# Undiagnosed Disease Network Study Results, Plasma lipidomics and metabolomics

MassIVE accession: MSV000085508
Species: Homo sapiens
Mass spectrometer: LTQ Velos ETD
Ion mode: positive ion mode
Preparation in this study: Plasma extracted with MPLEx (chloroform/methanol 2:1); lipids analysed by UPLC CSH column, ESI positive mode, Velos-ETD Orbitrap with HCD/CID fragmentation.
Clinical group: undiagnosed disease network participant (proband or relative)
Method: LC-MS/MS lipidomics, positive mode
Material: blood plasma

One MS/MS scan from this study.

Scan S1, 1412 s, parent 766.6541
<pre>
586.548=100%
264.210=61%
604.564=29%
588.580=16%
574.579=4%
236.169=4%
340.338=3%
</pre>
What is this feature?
C46H88NO7+; most likely C46H89NO8 as [M+H-H2O]+. No structure assigned. A better scan would help confirm this.
Peak assignments: 604.564 C39H74NO3+; 586.548 C43H70+•
